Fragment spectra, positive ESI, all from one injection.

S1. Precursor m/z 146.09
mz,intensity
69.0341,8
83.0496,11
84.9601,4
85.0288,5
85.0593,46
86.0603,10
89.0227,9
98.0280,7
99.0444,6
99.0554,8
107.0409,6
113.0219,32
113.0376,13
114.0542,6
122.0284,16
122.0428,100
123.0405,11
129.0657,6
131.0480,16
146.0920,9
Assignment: No confident match or formula. RT 3.7 min.

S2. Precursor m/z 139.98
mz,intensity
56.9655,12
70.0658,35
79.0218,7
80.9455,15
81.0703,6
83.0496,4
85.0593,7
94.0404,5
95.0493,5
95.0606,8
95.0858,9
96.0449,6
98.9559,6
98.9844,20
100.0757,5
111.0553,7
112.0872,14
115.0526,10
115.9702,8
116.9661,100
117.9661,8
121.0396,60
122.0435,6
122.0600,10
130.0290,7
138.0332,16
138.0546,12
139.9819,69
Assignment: No confident match or formula. RT 3.7 min.

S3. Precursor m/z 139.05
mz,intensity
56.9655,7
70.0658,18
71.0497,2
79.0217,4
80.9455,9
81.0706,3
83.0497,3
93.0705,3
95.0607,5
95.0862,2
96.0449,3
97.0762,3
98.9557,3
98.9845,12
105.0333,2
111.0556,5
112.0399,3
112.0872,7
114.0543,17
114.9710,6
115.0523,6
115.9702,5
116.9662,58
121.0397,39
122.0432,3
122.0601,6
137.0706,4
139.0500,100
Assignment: Low-mass fragments fit 111.0556 C5H7N2O+, 95.0607 C5H7N2+, 83.0497 C5H7O+, 70.0658 C4H8N+. RT 3.7 min.

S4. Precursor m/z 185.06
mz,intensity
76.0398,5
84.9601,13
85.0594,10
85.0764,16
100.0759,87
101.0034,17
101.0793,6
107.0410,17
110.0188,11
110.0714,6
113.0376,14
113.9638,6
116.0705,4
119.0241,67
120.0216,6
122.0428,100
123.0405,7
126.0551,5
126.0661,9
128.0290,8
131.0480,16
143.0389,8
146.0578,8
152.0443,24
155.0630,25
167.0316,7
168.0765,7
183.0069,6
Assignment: Low-mass fragments fit 126.0661 C5H8N3O+, 110.0714 C5H8N3+, 76.0398 C2H6NO2+. RT 3.7 min.

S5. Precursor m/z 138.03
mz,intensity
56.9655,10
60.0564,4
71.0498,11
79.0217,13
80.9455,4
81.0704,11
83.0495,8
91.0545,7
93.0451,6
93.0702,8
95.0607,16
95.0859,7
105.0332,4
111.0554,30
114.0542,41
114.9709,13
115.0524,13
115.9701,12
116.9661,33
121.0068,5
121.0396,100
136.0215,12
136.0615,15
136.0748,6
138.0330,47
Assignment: Low-mass fragments fit 83.0495 C5H7O+, 71.0498 C4H7O+. RT 3.7 min.

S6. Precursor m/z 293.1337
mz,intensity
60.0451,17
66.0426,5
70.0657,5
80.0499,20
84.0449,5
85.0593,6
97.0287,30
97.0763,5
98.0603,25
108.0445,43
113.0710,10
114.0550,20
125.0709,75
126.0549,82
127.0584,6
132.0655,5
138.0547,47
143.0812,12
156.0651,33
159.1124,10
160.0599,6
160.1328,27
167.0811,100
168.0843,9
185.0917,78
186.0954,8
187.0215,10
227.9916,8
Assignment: Low-mass fragments fit 143.0812 C6H11N2O2+, 132.0655 C5H10NO3+, 114.0550 C5H8NO2+, 113.0710 C5H9N2O+, 108.0445 C6H6NO+, 98.0603 C5H8NO+, 97.0287 C5H5O2+, 80.0499 C5H6N+, 70.0657 C4H8N+, 60.0451 C2H6NO+. RT 3.7 min.

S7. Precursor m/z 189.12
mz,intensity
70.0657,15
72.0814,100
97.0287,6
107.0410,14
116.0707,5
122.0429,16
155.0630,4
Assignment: Not annotated. RT 3.8 min.

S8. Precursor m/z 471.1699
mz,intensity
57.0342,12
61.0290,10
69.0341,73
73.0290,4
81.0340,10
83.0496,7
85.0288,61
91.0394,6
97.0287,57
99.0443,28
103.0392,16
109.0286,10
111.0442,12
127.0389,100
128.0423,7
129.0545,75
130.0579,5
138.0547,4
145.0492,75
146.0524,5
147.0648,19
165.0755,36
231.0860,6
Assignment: Low-mass fragments fit 111.0442 C6H7O2+, 109.0286 C6H5O2+, 103.0392 C4H7O3+, 99.0443 C5H7O2+, 97.0287 C5H5O2+, 91.0394 C3H7O3+, 85.0288 C4H5O2+, 83.0496 C5H7O+, 81.0340 C5H5O+, 69.0341 C4H5O+, 61.0290 C2H5O2+, 57.0342 C3H5O+. RT 3.8 min.

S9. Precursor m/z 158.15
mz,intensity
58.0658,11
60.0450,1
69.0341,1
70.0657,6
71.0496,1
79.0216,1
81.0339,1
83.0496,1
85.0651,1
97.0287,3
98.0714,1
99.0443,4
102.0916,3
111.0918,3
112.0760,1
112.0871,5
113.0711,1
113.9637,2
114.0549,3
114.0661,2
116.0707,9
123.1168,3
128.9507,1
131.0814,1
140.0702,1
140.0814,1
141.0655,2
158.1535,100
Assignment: Not annotated. RT 3.8 min.

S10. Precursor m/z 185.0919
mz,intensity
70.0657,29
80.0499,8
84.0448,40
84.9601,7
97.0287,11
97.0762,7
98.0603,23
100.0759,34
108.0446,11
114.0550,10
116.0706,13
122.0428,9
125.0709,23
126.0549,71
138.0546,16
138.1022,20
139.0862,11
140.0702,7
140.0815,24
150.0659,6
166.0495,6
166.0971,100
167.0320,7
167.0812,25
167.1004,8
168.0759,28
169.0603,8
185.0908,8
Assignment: Low-mass fragments fit 140.0815 C6H10N3O+, 116.0706 C5H10NO2+, 114.0550 C5H8NO2+, 108.0446 C6H6NO+, 100.0759 C5H10NO+, 98.0603 C5H8NO+, 97.0762 C5H9N2+, 97.0287 C5H5O2+, 84.0448 C4H6NO+, 80.0499 C5H6N+, 70.0657 C4H8N+. RT 3.8 min.

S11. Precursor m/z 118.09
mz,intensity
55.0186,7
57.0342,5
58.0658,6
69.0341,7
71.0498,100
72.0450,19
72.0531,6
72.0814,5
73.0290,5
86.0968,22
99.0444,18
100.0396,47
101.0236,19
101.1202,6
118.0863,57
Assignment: Not annotated. RT 3.8 min.

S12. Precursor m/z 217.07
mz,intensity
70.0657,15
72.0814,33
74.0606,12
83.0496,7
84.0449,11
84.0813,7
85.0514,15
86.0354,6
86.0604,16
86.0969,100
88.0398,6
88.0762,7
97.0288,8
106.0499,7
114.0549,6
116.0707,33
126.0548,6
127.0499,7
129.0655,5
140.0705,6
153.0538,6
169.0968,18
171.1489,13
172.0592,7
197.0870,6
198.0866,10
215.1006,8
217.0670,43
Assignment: Low-mass fragments fit 127.0499 C5H7N2O2+, 114.0549 C5H8NO2+, 106.0499 C3H8NO3+, 97.0288 C5H5O2+, 88.0398 C3H6NO2+, 86.0604 C4H8NO+, 84.0449 C4H6NO+, 83.0496 C5H7O+, 74.0606 C3H8NO+, 70.0657 C4H8N+. RT 3.8 min.

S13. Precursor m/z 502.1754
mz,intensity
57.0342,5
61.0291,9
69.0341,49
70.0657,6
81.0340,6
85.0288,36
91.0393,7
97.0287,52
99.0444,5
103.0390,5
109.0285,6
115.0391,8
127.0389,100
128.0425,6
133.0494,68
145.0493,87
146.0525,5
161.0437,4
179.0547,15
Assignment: Low-mass fragments fit 115.0391 C5H7O3+, 109.0285 C6H5O2+, 103.0390 C4H7O3+, 97.0287 C5H5O2+, 91.0393 C3H7O3+, 85.0288 C4H5O2+, 81.0340 C5H5O+, 70.0657 C4H8N+, 69.0341 C4H5O+, 61.0291 C2H5O2+, 57.0342 C3H5O+. RT 3.8 min.

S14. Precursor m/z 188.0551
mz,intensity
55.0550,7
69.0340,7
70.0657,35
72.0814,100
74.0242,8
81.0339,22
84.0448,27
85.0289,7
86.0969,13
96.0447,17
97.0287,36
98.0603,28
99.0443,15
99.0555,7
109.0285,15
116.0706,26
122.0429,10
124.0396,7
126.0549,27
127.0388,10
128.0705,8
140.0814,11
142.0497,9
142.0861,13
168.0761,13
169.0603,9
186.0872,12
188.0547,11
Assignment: Low-mass fragments fit 142.0497 C6H8NO3+, 124.0396 C6H6NO2+, 116.0706 C5H10NO2+, 109.0285 C6H5O2+, 99.0443 C5H7O2+, 98.0603 C5H8NO+, 97.0287 C5H5O2+, 96.0447 C5H6NO+, 85.0289 C4H5O2+, 84.0448 C4H6NO+, 81.0339 C5H5O+, 74.0242 C2H4NO2+, 70.0657 C4H8N+, 69.0340 C4H5O+, 55.0550 C4H7+. RT 3.8 min.

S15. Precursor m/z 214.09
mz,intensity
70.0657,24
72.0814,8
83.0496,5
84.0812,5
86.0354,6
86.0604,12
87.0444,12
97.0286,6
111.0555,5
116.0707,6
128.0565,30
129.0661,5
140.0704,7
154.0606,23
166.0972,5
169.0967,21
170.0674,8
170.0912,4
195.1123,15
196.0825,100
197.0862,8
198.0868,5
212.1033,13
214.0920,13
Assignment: Low-mass fragments fit 166.0972 C8H12N3O+, 116.0707 C5H10NO2+, 97.0286 C5H5O2+, 87.0444 C4H7O2+, 86.0604 C4H8NO+, 84.0812 C5H10N+, 72.0814 C4H10N+, 70.0657 C4H8N+. RT 3.8 min.

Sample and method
Source: Nostoc punctiforme
Mass spectrometer: Q Exactive
Preparation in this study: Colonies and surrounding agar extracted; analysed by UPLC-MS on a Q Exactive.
Genotype: wild type
Strain: ATCC 29133 (PCC 73102)
Medium: BG110 agar (no nitrogen)
Extract: colony and surrounding agar
Project: Nostoc punctiforme ATCC 29133
